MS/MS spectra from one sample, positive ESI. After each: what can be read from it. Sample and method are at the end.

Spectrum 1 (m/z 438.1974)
438.1973 100 precursor
190.1439 69 C9H20NO3+
130.1229 53 C7H16NO+
127.0390 7 C6H7O3+
121.0399 7
112.1125 40 C7H14N+
85.0289 7 C4H5O2+
84.0812 9 C5H10N+
72.0814 9 C4H10N+
69.0342 8 C4H5O+
Interpretation: Ion formula probably C18H32NO11+. Eluted at 269 s.

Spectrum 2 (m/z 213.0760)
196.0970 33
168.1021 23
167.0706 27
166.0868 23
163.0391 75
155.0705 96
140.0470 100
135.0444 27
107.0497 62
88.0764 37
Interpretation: Precursor loses CH2O2 to 167.0706. Small ions: 155.0705 C8H11O3+, 107.0497 C7H7O+. Eluted at 270 s.

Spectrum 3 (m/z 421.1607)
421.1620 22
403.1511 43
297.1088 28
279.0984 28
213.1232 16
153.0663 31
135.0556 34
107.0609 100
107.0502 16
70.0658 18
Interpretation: Precursor loses H2O to 403.1511. Small ions: 153.0663 C7H9N2O2+, 135.0556 C7H7N2O+, 107.0609 C6H7N2+, 70.0658 C4H8N+. Eluted at 270 s.

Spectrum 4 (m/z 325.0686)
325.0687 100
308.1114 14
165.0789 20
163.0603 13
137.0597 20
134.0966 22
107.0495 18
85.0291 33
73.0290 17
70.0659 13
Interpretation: Small ions: 134.0966 C9H12N+, 107.0495 C7H7O+, 85.0291 C4H5O2+, 73.0290 C3H5O2+, 70.0659 C4H8N+. Eluted at 271 s.

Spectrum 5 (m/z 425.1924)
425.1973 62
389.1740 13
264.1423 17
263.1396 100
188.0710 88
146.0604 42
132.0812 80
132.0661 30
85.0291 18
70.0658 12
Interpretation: Precursor loses C6H10O5 to 263.1396. Candidate ion formulas, none certain: C20H29N2O8+ (score 0.72, explains 78%). The first would be C20H28N2O8 as [M+H]+. If C20H29N2O8+: assigned ions: 263.1396 C14H19N2O3+, 188.0710 C11H10NO2+, 146.0604 C9H8NO+, 132.0812 C9H10N+, 132.0661 C5H10NO3+, 85.0291 C4H5O2+, 70.0658 C4H8N+. Eluted at 272 s.

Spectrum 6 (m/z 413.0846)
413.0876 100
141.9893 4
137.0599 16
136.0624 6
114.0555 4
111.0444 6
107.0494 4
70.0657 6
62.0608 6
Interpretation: Small ions: 136.0624 C5H6N5+, 114.0555 C5H8NO2+, 111.0444 C6H7O2+, 107.0494 C7H7O+, 70.0657 C4H8N+. Eluted at 272 s.

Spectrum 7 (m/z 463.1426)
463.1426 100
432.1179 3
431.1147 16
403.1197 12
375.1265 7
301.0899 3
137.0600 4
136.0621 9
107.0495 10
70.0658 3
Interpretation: Precursor loses C6H10O5 to 301.0899. Small ions: 136.0621 C5H6N5+, 107.0495 C7H7O+, 70.0658 C4H8N+. Eluted at 272 s.

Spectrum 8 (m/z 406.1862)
406.1896 67 precursor
389.1768 26
388.1760 76 C21H26NO6+ loss of H2O
358.1664 36 C20H24NO5+ loss of CH4O2
271.1201 27
252.1228 22
222.1127 77 C12H16NO3+
137.0601 100 C8H9O2+
136.0758 45 C8H10NO+
107.0496 22 C7H7O+
Interpretation: Ion formula probably C21H28NO7+. Eluted at 273 s.

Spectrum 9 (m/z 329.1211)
329.1214 100 precursor
271.1450 2
252.9974 4
251.0006 2
176.9893 3
174.9926 6
151.0756 3 C9H11O2+
116.9952 2
107.0499 2
98.9848 59
Interpretation: Ion formula probably C13H22NaO8+. Eluted at 273 s.

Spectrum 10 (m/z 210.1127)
210.1125 100 precursor
192.1012 15
152.0708 9 C8H10NO2+ loss of C3H6O
147.0804 5 C10H11O+ loss of CH5NO2
137.0597 5 C8H9O2+ loss of C3H7NO
107.0496 18 C7H7O+
97.0484 5
96.0450 80 C5H6NO+
95.0498 8 C6H7O+
69.0706 9 C5H9+
Interpretation: C11H16NO3+; most likely C11H15NO3 as [M+H]+. No structure assigned. Eluted at 274 s.

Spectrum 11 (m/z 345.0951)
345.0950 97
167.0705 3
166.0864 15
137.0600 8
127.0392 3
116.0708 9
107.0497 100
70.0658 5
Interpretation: Small ions: 116.0708 C5H10NO2+, 107.0497 C7H7O+. Eluted at 276 s.

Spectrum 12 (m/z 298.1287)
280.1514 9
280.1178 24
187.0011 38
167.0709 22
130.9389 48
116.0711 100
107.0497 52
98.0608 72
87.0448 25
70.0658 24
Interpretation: Precursor loses H2O to 280.1178. Candidate ion formulas, none certain: C14H20NO6+ (score 0.94, explains 53%). The first would be C14H19NO6 as [M+H]+. If C14H20NO6+: fragments: 167.0709 C9H11O3+, 116.0711 C5H10NO2+, 107.0497 C7H7O+, 98.0608 C5H8NO+, 87.0448 C4H7O2+, 70.0658 C4H8N+. Eluted at 277 s.

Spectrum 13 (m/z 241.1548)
241.1552 56 precursor
223.1444 18 C12H19N2O2+ loss of H2O
206.1371 4
205.1338 22 C12H17N2O+ loss of 2 H2O
177.1390 12 C11H17N2+ loss of CH2O2 + H2O
163.1232 26 C10H15N2+ loss of C2H6O3
149.1077 4 C9H13N2+ loss of C3H8O3
136.0621 100
107.0497 31 C7H7O+
93.0373 5
Interpretation: C12H21N2O3+; most likely C12H20N2O3 as [M+H]+. No structure assigned. Eluted at 277 s.

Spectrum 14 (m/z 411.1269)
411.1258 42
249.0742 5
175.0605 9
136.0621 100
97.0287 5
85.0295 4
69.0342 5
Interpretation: Ion formula probably C17H24NaO10+. This ion alone may not settle the call. Much of the strong signal is not assigned to this ion. Eluted at 277 s.

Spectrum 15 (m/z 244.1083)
244.1086 100 precursor
229.0850 32 C12H11N3O2+•
226.1075 9
199.0873 7 C12H11N2O+ loss of CH3NO
168.1024 8
127.0392 11
125.1076 10
101.0239 6
70.0659 6 C4H8N+
69.0343 8 C4H5O+
Interpretation: Ion formula probably C13H14N3O2+. Eluted at 278 s.

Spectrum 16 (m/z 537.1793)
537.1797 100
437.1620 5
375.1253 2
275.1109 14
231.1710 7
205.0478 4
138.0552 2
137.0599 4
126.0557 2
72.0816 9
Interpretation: Ion formula probably C20H34NaO15+. This ion alone may not settle the call. Eluted at 279 s.

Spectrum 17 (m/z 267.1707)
267.1714 55 precursor
250.0719 19
249.1611 11 C14H21N2O2+ loss of H2O
231.1496 26 C14H19N2O+ loss of 2 H2O
208.1334 13 C12H18NO2+ loss of C2H5NO
136.0618 10
134.0968 100 C9H12N+
98.0607 11 C5H8NO+
89.0604 20
74.0608 11 C3H8NO+
Interpretation: C14H23N2O3+; most likely C14H22N2O3 as [M+H]+. No structure assigned. Eluted at 279 s.

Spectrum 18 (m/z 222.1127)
222.1126 99 precursor
178.1228 31 C11H16NO+ loss of CO2
177.0911 100 C11H13O2+ loss of CH3NO
145.0651 26 C10H9O+ loss of C2H7NO2
119.0495 44 C8H7O+
117.0700 35 C9H9+
116.0711 54 C5H10NO2+
107.0496 97 C7H7O+
91.0548 37 C7H7+
58.0660 32 C3H8N+
Interpretation: C12H16NO3+; most likely C12H15NO3 as [M+H]+. No structure assigned. Eluted at 279 s.

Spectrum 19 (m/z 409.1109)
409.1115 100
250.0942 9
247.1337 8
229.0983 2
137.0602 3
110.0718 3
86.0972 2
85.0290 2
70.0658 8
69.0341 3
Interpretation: Small ions: 137.0602 C8H9O2+, 110.0718 C5H8N3+, 86.0972 C5H12N+, 85.0290 C4H5O2+, 70.0658 C4H8N+, 69.0341 C4H5O+. Eluted at 280 s.

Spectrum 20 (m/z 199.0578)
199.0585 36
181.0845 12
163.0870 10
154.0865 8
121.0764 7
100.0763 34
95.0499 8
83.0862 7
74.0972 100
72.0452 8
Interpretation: No confident match or formula. Eluted at 280 s.

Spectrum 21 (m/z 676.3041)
676.3049 82 precursor
320.1461 42 C12H22N3O7+
191.1031 47 C7H15N2O4+
186.0765 17 C8H12NO4+
173.0926 18 C7H13N2O3+
168.0659 24 C8H10NO3+
144.1023 36 C7H14NO2+
144.0658 19 C6H10NO3+
138.0553 100 C7H8NO2+
128.0711 76 C6H10NO2+
Interpretation: C28H46N5O14+; most likely C28H45N5O14 as [M+H]+. No structure assigned. Eluted at 281 s.
Ranked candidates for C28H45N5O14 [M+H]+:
CC(=O)NC1C2OCC(O2)C(O)C1OC(C)C(=O)NC(C(=O)NC(CCC(=O)NC(CCCC(N)C(=O)O)C(=O)O)C(=O)O)C(C)C (in silico): 0.12
something else: 0.88

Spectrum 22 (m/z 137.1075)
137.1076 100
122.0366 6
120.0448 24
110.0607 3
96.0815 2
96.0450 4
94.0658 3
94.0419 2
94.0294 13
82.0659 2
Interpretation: C8H13N2+; most likely C8H12N2 as [M+H]+. No structure assigned. Eluted at 282 s.

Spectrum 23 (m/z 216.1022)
216.1033 5 precursor
173.0815 5
155.0705 6
129.0550 3
111.0639 8
111.0446 5 C6H7O2+
110.0605 100 C6H8NO+
108.0530 10
107.0496 94 C7H7O+
83.0499 3
Interpretation: C13H14NO2+; most likely C13H13NO2 as [M+H]+. No structure assigned. Eluted at 282 s.

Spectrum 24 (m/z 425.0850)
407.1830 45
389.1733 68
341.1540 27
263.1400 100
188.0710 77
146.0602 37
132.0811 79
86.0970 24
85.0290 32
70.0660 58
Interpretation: Small ions: 146.0602 C9H8NO+, 132.0811 C9H10N+, 86.0970 C5H12N+, 85.0290 C4H5O2+. Eluted at 283 s.

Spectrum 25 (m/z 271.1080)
244.1169 21
243.1132 100 C14H15N2O2+ loss of CO
242.0816 22 C14H12NO3+ loss of CH3N
214.0866 13 C13H12NO2+ loss of C2H3NO
165.1026 52
151.0393 34 C8H7O3+
125.0602 20 C7H9O2+
107.0497 69 C7H7O+
73.0292 14 C3H5O2+
72.0816 31
Interpretation: Ion formula probably C15H15N2O3+. May be an in-source fragment. Eluted at 283 s.

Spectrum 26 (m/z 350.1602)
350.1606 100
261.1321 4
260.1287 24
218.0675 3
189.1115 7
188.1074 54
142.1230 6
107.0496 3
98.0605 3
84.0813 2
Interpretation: Precursor loses C6H10O5 to 188.1074. Candidate ion formulas, none certain: C18H24NO6+ (score 0.77, explains 67%). If C18H24NO6+: fragment formulas: 260.1287 C15H18NO3+, 218.0675 C8H12NO6+, 188.1074 C12H14NO+, 107.0496 C7H7O+. Eluted at 284 s.

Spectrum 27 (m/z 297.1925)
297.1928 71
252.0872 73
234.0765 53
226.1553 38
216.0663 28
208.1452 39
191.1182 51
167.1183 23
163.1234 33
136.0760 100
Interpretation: Small ions: 167.1183 C9H15N2O+, 163.1234 C10H15N2+, 136.0760 C8H10NO+. Eluted at 284 s.

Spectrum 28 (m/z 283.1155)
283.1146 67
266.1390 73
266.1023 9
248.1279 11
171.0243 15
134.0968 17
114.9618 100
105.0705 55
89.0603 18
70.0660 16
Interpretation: Small ions: 134.0968 C9H12N+, 105.0705 C8H9+, 89.0603 C4H9O2+. Eluted at 284 s.

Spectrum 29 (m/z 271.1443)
271.1444 75 precursor
244.1172 15
243.1133 79 C14H15N2O2+ loss of C2H4
242.0817 16
165.1026 80 C9H13N2O+
151.0393 28
125.0602 17 C7H9O2+
107.0497 100 C7H7O+
73.0292 13 C3H5O2+
72.0816 27 C4H10N+
Interpretation: Ion formula probably C16H19N2O2+. Eluted at 285 s.

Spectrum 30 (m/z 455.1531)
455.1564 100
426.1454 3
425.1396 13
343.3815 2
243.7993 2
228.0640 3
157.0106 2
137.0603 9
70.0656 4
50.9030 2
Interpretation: Small ions: 137.0603 C8H9O2+, 70.0656 C4H8N+. Eluted at 285 s.

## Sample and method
Species: Cyrtopodium glutiniferum
Instrument: Q Exactive Plus
Preparation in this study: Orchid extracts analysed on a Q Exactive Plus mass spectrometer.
Dataset: Cyrtopodium glutiniferum Atlantic Forest
